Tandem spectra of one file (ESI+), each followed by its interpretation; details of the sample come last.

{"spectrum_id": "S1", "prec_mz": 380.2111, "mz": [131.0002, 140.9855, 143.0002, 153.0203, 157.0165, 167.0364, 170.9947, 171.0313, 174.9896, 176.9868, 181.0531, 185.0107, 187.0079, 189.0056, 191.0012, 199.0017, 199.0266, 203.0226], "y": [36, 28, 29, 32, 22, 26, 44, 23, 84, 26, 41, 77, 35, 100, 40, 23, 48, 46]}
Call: Reads as metal adduct ion. Eluted at 11.9 min.

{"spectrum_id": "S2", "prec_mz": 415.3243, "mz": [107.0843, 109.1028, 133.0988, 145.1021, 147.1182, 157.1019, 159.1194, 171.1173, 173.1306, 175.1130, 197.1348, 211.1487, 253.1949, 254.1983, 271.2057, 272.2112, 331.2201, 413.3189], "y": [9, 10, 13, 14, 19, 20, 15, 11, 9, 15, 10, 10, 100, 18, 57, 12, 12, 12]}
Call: Tentatively diosgenin, CC1CCC2(OC1)OC1CC3C4CC=C5CC(O)CCC5(C)C4CCC3(C)C1C2C or a related isomer (C27H42O3, [M+H]+). This scan alone may not settle the call. Eluted at 11.6 min.
Assigned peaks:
  m/z 271.2057 C19H27O+
  m/z 253.1949 C19H25+
  m/z 211.1487 C16H19+
  m/z 171.1173 C13H15+
  m/z 157.1019 C12H13+
  m/z 145.1021 C11H13+
Candidates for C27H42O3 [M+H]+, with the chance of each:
  diosgenin, CC1CCC2(OC1)OC1CC3C4CC=C5CC(O)CCC5(C)C4CCC3(C)C1C2C 0.16
  Pseudodiosgenin, CC1=C(CCC(C)CO)OC2CC3C4CC=C5CC(O)CCC5(C)C4CCC3(C)C12 0.10
  not listed 0.74

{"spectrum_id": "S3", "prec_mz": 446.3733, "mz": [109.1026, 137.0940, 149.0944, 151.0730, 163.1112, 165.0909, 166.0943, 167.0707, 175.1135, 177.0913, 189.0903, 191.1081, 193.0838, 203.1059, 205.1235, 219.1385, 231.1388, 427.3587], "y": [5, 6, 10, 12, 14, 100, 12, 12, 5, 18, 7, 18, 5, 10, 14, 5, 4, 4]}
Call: Ion formula probably C29H49O3+. What was isolated is the M+1 isotope of that ion. Eluted at 11.6 min.

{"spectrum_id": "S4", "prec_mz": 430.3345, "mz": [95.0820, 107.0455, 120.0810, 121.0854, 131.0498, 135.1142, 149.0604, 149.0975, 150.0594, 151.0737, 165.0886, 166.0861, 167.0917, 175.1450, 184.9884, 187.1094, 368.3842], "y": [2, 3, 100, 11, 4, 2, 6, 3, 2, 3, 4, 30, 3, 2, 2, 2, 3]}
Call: Composition C27H44NO3+; not identified further. This scan alone may not settle the call. Eluted at 11.8 min.
Assigned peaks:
  m/z 166.0861 C9H12NO2+
  m/z 149.0604 C9H9O2+
  m/z 120.0810 C8H10N+

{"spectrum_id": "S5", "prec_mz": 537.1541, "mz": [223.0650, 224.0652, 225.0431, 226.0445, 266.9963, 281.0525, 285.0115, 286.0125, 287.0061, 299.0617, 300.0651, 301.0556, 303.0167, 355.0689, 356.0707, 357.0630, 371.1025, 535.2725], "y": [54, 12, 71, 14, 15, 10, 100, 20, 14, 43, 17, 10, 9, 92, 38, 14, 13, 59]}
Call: Reads as siloxane background ion. Eluted at 11.8 min.

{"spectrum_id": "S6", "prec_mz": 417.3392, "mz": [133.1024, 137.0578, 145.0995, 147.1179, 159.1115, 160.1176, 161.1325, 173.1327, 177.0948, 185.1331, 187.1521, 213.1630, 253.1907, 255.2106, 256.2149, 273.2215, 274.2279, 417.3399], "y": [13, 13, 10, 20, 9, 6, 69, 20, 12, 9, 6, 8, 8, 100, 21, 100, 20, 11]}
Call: [M+H]+ of C27H44O3; probably Tigogenin, CC1CCC2(OC1)OC1CC3C4CCC5CC(O)CCC5(C)C4CCC3(C)C1C2C or a near isomer. Class: Prenol lipids. Eluted at 11.8 min.
Assigned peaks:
  m/z 417.3399 C27H45O3+ (precursor)
  m/z 274.2279 C19H30O+•
  m/z 273.2215 C19H29O+
  m/z 255.2106 C19H27+
  m/z 213.1630 C16H21+
  m/z 185.1331 C14H17+
  m/z 173.1327 C13H17+
  m/z 161.1325 C12H17+
  m/z 147.1179 C11H15+
Candidates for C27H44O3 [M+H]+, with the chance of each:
  Tigogenin, CC1CCC2(OC1)OC1CC3C4CCC5CC(O)CCC5(C)C4CCC3(C)C1C2C 0.36
  CC1CCC2(OC1)OC1CC3C4CCC5CCC(O)CC5(C)C4CCC3(C)C1C2C 0.09
  CC1=C(CCC(C)CO)OC2CC3C4CCC5CC(O)CCC5(C)C4CCC3(C)C12 0.03
  not listed 0.52

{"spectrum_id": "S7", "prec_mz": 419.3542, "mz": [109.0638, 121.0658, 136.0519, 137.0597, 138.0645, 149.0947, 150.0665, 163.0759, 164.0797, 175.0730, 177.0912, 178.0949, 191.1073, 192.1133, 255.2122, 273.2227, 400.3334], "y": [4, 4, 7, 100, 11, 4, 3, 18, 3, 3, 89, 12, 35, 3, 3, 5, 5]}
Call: Tentatively Cc1cc(O)cc2c1OC(C)(CCCC(C)CCCC(C)CCCC(C)CO)CC2 or a related isomer (C27H46O3, [M+H]+). Class: Prenol lipids. Eluted at 11.9 min.
Assigned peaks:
  m/z 273.2227 C19H29O+
  m/z 191.1073 C12H15O2+
  m/z 177.0912 C11H13O2+
  m/z 163.0759 C10H11O2+
  m/z 137.0597 C8H9O2+
Candidates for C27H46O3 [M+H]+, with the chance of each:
  Cc1cc(O)cc2c1OC(C)(CCCC(C)CCCC(C)CCCC(C)CO)CC2 0.49
  not listed 0.51

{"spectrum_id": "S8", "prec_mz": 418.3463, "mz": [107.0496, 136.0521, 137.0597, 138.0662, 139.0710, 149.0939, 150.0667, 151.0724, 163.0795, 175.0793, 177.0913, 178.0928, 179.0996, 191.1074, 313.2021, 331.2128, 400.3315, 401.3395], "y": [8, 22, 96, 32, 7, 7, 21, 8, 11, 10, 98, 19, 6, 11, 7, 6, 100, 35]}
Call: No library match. Tentative formulas, best first: C25H44N3O2+ 0.24. By mass alone: 138.0662 C6H8N3O+, 107.0496 C7H7O+. Eluted at 11.6 min.

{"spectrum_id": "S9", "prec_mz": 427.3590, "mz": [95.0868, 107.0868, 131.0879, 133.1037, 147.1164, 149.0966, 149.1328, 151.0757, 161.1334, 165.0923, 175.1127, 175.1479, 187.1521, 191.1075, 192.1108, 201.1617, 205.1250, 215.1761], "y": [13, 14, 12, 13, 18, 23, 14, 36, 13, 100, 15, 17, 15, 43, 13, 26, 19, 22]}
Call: Ion formula probably C29H47O2+. Eluted at 11.3 min.

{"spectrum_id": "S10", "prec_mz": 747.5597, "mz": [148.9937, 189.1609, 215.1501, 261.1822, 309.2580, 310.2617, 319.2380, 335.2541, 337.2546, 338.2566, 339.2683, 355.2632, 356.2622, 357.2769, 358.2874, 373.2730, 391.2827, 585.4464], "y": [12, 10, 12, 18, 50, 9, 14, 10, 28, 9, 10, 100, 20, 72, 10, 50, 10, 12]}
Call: Ion formula probably C48H75O6+. Another ion of the same compound would help confirm this. Eluted at 11.8 min.
Assigned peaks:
  m/z 391.2827 C24H39O4+
  m/z 373.2730 C24H37O3+
  m/z 358.2874 C24H38O2+•
  m/z 355.2632 C24H35O2+
  m/z 339.2683 C24H35O+
  m/z 309.2580 C23H33+

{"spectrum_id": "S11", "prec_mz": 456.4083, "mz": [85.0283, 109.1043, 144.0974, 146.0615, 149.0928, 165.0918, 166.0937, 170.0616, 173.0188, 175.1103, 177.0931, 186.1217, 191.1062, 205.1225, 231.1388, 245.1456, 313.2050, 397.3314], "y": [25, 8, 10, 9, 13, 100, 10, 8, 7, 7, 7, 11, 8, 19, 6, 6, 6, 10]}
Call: Ion formula probably C27H54NO4+. Class: Fatty Acyls. Eluted at 11.4 min.
Assigned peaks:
  m/z 397.3314 C24H45O4+
  m/z 205.1225 C13H17O2+
  m/z 191.1062 C12H15O2+
  m/z 165.0918 C10H13O2+
  m/z 85.0283 C4H5O2+

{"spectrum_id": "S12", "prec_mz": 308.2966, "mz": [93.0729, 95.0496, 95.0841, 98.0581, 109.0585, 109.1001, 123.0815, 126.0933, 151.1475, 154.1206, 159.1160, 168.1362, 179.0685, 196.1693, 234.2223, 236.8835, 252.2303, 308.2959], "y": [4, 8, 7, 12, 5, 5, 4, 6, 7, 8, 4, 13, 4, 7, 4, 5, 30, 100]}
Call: Composition C20H38NO+; not identified further. Eluted at 11.7 min.

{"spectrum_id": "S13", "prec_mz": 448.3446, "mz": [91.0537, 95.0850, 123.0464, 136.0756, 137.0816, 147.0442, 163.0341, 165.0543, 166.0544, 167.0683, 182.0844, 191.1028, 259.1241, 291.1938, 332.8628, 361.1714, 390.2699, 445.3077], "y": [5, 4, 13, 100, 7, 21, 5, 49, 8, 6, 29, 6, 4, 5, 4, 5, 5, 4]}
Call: Composition C27H46NO4+; not identified further. Class: Carboxylic acids and derivatives. This scan alone may not settle the call. Eluted at 11.0 min.
Assigned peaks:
  m/z 165.0543 C9H9O3+
  m/z 147.0442 C9H7O2+
  m/z 136.0756 C8H10NO+
  m/z 95.0850 C7H11+
  m/z 91.0537 C7H7+

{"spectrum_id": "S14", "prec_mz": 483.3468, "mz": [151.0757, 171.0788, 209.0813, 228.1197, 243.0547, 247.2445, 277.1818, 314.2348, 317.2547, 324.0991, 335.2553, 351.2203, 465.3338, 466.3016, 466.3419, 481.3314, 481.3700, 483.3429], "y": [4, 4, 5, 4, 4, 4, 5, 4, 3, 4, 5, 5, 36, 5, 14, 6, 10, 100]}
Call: Ion C29H48NaO4+, likely [M+Na]+ of C29H48O4; structure open. Another ion of the same compound would help confirm this. Eluted at 11.3 min.
Assigned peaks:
  m/z 483.3429 C29H48NaO4+ (precursor)
  m/z 466.3419 C29H47NaO3+•
  m/z 465.3338 C29H46NaO3+
  m/z 335.2553 C19H36NaO3+
  m/z 209.0813 C11H13O4+
  m/z 171.0788 C10H12NaO+
  m/z 151.0757 C9H11O2+

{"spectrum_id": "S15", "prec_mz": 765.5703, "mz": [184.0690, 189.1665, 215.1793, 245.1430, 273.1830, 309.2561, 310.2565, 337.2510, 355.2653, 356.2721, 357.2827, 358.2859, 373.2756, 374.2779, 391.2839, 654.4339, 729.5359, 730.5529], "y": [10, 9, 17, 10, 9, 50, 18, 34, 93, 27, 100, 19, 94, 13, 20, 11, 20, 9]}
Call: Ion formula probably C48H77O7+. This scan alone may not settle the call. Eluted at 11.8 min.

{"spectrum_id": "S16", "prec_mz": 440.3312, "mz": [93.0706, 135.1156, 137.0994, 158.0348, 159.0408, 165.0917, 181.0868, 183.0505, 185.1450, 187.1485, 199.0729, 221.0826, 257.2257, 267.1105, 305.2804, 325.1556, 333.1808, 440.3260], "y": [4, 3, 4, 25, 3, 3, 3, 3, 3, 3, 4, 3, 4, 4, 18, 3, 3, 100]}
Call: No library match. Formula: undetermined. By mass alone: 165.0917 C10H13O2+, 93.0706 C7H9+. Eluted at 11.6 min.

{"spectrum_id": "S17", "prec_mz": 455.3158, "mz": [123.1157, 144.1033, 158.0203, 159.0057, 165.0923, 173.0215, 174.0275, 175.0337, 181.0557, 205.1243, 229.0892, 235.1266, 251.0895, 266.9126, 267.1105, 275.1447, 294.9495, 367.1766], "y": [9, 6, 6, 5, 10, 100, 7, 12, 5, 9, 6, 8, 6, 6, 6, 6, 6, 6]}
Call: Ion formula probably C27H44NaO4+. Eluted at 11.6 min.
Assigned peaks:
  m/z 173.0215 C8H6NaO3+
  m/z 159.0057 C7H4NaO3+

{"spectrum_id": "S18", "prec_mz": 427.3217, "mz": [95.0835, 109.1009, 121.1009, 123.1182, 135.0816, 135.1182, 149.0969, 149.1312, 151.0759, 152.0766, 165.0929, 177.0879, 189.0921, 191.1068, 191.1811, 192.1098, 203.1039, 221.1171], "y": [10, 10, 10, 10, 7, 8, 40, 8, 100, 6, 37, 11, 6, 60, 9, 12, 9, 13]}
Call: Ion formula probably C28H43O3+. This scan alone may not settle the call. Eluted at 11.7 min.
Assigned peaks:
  m/z 221.1171 C13H17O3+
  m/z 191.1068 C12H15O2+
  m/z 189.0921 C12H13O2+
  m/z 151.0759 C9H11O2+
  m/z 149.0969 C10H13O+
  m/z 121.1009 C9H13+
  m/z 109.1009 C8H13+
Candidates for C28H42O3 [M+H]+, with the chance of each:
  13'-Hydroxy-gamma-tocotrienol, CC(=CCCC(C)=CCCC(C)=CCCC1(C)CCc2cc(O)c(C)c(C)c2O1)CO 0.12
  not listed 0.88

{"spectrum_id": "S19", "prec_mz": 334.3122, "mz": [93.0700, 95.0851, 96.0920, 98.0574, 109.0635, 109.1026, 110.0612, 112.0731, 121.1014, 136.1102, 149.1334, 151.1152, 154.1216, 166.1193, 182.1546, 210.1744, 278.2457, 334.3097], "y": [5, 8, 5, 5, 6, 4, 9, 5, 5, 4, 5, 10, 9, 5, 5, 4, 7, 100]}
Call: Ion formula probably C22H40NO+. Eluted at 12.0 min.

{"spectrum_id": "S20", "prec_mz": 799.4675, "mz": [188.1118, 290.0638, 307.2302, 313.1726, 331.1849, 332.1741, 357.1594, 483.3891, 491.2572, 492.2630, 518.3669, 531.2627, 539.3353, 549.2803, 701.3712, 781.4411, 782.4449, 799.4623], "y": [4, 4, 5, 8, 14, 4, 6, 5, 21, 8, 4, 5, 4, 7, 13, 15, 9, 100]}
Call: Composition C43H68NaO12+; not identified further. This scan alone may not settle the call. Eluted at 11.2 min.

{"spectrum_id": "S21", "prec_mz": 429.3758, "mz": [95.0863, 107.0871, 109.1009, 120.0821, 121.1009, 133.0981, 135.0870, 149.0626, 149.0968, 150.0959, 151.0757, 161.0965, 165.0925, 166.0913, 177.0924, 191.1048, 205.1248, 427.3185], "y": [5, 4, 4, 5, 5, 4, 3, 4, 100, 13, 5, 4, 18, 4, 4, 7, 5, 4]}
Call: Ion formula probably C29H49O2+. Eluted at 11.9 min.
Assigned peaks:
  m/z 151.0757 C9H11O2+
  m/z 149.0968 C10H13O+
  m/z 121.1009 C9H13+
  m/z 95.0863 C7H11+

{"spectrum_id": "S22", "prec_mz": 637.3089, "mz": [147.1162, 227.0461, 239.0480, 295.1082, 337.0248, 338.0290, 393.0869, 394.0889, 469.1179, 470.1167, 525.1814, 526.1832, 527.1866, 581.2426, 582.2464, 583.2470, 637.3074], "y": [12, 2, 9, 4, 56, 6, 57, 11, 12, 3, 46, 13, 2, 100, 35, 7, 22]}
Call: Ion formula probably C33H51O8P2+. Eluted at 11.4 min.
Assigned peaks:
  m/z 637.3074 C33H51O8P2+ (precursor)
  m/z 581.2426 C29H43O8P2+
  m/z 525.1814 C25H35O8P2+
  m/z 469.1179 C21H27O8P2+
  m/z 393.0869 C15H23O8P2+
  m/z 147.1162 C11H15+
Candidates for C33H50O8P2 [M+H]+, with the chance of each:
  CC(C)(C)c1ccc(OP2(=O)OCC3(CO2)COP(=O)(Oc2ccc(C(C)(C)C)cc2C(C)(C)C)OC3)c(C(C)(C)C)c1 0.47
  not listed 0.53

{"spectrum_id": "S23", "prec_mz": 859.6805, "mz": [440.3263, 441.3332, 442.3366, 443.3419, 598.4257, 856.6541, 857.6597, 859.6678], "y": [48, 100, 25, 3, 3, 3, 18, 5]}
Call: Ion formula probably C54H92NaO6+. Class: Steroids and steroid derivatives. Eluted at 11.6 min.
Assigned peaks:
  m/z 441.3332 C27H46NaO3+
  m/z 440.3263 C27H45NaO3+•

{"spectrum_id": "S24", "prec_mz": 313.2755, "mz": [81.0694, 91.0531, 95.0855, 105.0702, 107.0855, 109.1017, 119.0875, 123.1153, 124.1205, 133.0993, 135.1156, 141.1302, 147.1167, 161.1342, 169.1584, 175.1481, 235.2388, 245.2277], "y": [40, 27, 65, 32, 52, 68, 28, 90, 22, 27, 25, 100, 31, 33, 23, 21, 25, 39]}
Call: Ion C19H37O3+, likely [M+H]+ of C19H36O3; structure open. Eluted at 11.4 min.

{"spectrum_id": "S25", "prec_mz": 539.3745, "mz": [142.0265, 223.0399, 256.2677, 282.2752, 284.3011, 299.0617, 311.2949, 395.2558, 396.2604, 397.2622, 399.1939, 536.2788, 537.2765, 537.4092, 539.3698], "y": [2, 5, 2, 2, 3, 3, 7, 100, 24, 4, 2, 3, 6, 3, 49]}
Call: Ion C32H52NaO5+, likely [M+Na]+ of C32H52O5; structure open. Eluted at 11.9 min.
Assigned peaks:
  m/z 539.3698 C32H52NaO5+ (precursor)
  m/z 395.2558 C24H36NaO3+
  m/z 311.2949 C20H39O2+
Candidates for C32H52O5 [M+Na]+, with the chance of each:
  CCCCCCCC(=O)OC1CCC2(C)C(CCC3C2CC(=O)C2(C)C(C(C)CCC(=O)O)CCC32)C1 (in silico) 0.15
  not listed 0.85

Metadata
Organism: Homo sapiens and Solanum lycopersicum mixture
MS platform: maXis
Extract: 70/30 methanol/water, SPE Oasis HLB
Material: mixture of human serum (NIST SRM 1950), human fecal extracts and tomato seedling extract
Serum percent: 0
Dataset: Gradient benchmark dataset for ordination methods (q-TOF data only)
Keywords: Non targeted LC-MS/MS, metabolomics, Benchmarking dataset, Gradient benchmarking dataset, Pyramid benchmarking dataset
Repository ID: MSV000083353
